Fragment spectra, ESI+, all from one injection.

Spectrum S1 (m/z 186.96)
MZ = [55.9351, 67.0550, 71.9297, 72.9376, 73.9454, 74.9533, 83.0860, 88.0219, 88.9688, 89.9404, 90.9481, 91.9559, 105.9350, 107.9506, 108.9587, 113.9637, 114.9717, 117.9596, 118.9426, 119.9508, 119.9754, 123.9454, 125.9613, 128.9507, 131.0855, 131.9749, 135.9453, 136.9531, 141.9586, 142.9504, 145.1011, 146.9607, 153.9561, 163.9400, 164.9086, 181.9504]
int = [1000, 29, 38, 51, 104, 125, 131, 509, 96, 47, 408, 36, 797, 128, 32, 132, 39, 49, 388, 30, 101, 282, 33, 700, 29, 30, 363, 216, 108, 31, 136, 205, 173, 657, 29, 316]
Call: Reads as inorganic or metal-containing ion. tR 3.6 min.

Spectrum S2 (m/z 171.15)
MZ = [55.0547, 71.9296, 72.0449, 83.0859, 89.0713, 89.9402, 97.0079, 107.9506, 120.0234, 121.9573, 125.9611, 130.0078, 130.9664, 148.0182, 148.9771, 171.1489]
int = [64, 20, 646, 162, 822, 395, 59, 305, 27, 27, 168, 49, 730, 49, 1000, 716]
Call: Fragments with one fitting formula: 89.0713 C3H9N2O+, 83.0859 C6H11+, 72.0449 C3H6NO+, 55.0547 C4H7+. tR 3.6 min.

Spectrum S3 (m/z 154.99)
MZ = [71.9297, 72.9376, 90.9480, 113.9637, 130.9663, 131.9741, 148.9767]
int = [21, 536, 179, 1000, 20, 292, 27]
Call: Reads as inorganic or metal-containing ion. tR 3.6 min.

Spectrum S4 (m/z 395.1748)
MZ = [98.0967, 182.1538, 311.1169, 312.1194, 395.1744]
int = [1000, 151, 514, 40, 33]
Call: Fragments with one fitting formula: 98.0967 C6H12N+. tR 3.6 min.

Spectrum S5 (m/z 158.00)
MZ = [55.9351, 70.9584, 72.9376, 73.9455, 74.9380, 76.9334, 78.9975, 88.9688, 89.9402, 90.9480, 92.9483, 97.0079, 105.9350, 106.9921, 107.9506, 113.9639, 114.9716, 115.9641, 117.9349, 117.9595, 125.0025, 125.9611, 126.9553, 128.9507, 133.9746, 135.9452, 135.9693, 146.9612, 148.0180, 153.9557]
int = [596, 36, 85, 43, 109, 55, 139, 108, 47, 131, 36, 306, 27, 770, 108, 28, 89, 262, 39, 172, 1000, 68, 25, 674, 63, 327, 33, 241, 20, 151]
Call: Reads as inorganic or metal-containing ion. tR 3.6 min.

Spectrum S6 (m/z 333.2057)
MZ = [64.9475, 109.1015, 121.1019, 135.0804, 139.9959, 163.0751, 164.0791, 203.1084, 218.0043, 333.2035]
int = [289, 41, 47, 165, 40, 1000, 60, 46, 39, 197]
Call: Fragments with one fitting formula: 135.0804 C9H11O+. tR 3.6 min.

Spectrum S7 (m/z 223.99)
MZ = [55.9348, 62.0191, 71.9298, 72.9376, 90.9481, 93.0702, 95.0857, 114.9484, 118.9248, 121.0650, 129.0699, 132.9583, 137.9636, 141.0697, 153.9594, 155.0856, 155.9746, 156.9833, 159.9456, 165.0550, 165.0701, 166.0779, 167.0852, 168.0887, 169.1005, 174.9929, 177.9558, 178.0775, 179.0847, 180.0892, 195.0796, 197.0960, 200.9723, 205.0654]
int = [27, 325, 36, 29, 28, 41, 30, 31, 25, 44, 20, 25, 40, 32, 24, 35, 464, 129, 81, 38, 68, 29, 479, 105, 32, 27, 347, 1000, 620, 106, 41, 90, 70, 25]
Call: Reads as inorganic or metal-containing ion. A better scan would help confirm this. tR 3.6 min.

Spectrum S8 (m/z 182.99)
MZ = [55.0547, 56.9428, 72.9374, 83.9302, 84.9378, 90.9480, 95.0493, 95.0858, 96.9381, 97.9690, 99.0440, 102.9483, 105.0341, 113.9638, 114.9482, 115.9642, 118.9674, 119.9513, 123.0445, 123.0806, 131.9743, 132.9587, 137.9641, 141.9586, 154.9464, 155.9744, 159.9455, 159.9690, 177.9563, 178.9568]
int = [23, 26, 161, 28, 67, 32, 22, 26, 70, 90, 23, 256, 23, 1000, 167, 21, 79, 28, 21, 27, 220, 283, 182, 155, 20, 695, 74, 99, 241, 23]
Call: Reads as inorganic or metal-containing ion. tR 3.6 min.

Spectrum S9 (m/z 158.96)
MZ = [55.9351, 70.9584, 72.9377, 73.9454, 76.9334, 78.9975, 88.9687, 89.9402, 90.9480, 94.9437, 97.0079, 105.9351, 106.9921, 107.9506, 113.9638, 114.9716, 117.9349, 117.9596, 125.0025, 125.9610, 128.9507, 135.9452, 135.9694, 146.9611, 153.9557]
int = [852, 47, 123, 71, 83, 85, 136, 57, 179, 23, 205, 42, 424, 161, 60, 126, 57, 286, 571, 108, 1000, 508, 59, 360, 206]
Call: Reads as inorganic or metal-containing ion. tR 3.6 min.

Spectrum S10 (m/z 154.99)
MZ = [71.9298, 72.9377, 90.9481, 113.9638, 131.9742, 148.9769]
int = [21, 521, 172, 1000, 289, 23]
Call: Reads as inorganic or metal-containing ion. tR 3.7 min.

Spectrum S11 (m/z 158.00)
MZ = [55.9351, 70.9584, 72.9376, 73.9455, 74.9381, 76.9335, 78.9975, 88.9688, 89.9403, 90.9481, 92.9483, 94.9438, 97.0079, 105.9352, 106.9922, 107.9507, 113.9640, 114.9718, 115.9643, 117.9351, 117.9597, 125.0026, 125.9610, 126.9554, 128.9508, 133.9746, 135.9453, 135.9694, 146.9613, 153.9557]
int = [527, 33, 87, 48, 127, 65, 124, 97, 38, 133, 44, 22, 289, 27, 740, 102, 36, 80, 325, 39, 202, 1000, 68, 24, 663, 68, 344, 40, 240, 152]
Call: Reads as inorganic or metal-containing ion. tR 3.7 min.

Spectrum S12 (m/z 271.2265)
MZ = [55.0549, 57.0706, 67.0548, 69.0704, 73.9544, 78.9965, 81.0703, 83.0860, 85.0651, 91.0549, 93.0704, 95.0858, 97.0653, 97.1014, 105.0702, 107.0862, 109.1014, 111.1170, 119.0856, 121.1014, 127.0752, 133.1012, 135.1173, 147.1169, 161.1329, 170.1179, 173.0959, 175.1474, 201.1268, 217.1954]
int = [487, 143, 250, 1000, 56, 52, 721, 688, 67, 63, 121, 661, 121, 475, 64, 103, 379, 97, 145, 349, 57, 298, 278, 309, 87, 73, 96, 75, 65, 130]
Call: Fragments with one fitting formula: 127.0752 C7H11O2+, 111.1170 C8H15+, 109.1014 C8H13+, 97.1014 C7H13+, 97.0653 C6H9O+, 95.0858 C7H11+, 85.0651 C5H9O+, 83.0860 C6H11+, 81.0703 C6H9+, 69.0704 C5H9+, 67.0548 C5H7+. tR 3.7 min.

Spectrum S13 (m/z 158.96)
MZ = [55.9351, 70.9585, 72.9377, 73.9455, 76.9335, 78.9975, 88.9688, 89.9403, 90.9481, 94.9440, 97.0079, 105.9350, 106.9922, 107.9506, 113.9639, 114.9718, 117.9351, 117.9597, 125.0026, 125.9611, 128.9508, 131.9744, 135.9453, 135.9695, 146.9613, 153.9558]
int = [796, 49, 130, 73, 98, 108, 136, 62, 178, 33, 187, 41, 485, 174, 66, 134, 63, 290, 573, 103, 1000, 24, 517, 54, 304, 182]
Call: Reads as inorganic or metal-containing ion. tR 3.7 min.

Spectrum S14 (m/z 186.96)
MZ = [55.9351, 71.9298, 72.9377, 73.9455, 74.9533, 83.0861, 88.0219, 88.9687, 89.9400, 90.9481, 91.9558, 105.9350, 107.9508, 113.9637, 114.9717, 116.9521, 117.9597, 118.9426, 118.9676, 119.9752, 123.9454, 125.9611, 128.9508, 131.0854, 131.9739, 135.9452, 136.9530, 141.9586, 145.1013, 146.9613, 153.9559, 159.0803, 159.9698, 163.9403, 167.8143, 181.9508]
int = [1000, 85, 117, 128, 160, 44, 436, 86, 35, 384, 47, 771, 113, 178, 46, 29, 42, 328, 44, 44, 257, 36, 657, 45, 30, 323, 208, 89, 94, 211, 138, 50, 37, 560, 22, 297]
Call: Reads as inorganic or metal-containing ion. tR 3.7 min.

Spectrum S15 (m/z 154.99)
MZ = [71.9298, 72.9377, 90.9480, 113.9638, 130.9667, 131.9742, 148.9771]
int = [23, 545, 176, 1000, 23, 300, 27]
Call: Reads as inorganic or metal-containing ion. tR 3.7 min.

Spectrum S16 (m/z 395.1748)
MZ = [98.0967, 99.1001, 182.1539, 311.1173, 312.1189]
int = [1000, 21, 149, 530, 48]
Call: Fragments with one fitting formula: 98.0967 C6H12N+. tR 3.7 min.

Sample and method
Organism or sample type: Euphorbiaceae
Acquired on: Q-Exactive Plus
Study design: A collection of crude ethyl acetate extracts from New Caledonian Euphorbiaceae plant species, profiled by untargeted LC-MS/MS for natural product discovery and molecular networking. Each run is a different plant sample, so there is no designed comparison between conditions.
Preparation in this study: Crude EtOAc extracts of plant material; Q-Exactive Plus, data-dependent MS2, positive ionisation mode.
Sample: material: plant crude extract; method: Q-Exactive Plus, ddMS2, positive mode; setting: New Caledonia; extract: ethyl acetate
Dataset: New Caledonian Euphorbiaceae part1
MassIVE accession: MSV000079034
